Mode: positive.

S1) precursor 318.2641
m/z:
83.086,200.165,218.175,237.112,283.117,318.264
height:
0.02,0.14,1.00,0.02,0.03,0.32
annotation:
-,C11H22NO2+,C11H24NO3+,-,-,precursor
Annotation: Ion formula probably C17H36NO4+. Retention 302 s.

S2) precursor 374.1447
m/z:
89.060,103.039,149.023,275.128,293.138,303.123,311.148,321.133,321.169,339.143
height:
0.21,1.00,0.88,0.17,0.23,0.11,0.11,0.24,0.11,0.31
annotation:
C4H9O2+,C4H7O3+,C8H5O3+,-,-,-,-,-,-,-
Annotation: Ion formula probably C16H24NO9+. Retention 309 s.

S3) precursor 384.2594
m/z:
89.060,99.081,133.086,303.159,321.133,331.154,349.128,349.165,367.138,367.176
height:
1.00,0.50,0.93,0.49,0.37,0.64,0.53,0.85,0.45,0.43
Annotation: Ion formula probably C17H38NO8+. This spectrum alone may not be enough to confirm it. Some main peaks are unassigned, so the spectrum may be mixed. Retention 347 s.

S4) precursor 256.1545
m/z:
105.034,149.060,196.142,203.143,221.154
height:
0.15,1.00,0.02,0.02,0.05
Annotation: Likely formula C13H18O4 ([M+NH4]+, ion C13H22NO4+). Some main peaks are unassigned, so the spectrum may be mixed. Retention 515 s.

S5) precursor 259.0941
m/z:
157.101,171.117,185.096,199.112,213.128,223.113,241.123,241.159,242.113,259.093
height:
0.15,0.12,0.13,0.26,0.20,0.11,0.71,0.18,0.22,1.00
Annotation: Ion formula C13H16NaO4+; adduct and structure open. This ion alone may not settle the call. Retention 544 s.

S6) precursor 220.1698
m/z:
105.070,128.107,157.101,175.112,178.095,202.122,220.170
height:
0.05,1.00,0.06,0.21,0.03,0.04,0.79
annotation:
C8H9+,C7H14NO+,C12H13+,C12H15O+,-,-,precursor
Annotation: Likely formula C14H21NO ([M+H]+, ion C14H22NO+). Retention 546 s.

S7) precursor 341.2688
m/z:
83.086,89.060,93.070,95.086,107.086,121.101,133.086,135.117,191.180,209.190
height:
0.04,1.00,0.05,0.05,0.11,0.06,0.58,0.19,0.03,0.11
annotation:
-,-,C7H9+,C7H11+,C8H11+,C9H13+,-,C10H15+,-,C14H25O+
Annotation: Likely formula C20H36O4 ([M+H]+, ion C20H37O4+). Retention 588 s.

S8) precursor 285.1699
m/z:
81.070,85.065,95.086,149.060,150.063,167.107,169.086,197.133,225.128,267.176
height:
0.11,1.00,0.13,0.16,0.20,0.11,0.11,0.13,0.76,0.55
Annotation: Likely formula C15H24O5 ([M+H]+, ion C15H25O5+). Retention 604 s.

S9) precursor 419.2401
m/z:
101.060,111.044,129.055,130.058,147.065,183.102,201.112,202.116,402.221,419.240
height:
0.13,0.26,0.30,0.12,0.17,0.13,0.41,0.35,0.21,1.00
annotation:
C5H9O2+,C6H7O2+,C6H9O3+,-,C6H11O4+,C10H15O3+,C10H17O4+,-,-,precursor
Annotation: Likely formula C22H36O6 ([M+Na]+, ion C22H36NaO6+). This ion alone may not settle the call. Retention 630 s.

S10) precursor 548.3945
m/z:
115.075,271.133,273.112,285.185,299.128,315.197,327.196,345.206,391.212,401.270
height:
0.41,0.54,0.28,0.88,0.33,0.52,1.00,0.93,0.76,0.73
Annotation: Small ions: 115.075 C6H11O2+. Retention 667 s.

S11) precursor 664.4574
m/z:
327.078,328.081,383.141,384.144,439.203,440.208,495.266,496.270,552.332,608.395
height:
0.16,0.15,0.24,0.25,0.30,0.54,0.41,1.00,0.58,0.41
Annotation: Ion formula probably C42H64O4P+. The selected precursor is its M+1 isotope peak. Retention 713 s.

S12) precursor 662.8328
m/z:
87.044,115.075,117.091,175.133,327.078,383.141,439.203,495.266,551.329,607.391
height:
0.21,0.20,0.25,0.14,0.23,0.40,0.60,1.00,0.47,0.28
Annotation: Small ions: 117.091 C6H13O2+, 115.075 C6H11O2+, 87.044 C4H7O2+. Retention 714 s.

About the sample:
Source given for the study: environmental samples
MS platform: Q Exactive
Study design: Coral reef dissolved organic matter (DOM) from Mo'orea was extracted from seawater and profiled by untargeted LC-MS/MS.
Material: seawater DOM (PPL extract)
Setting: coral reef, Mo'orea
Method: Q Exactive LC-MS/MS, PPL extract
Project: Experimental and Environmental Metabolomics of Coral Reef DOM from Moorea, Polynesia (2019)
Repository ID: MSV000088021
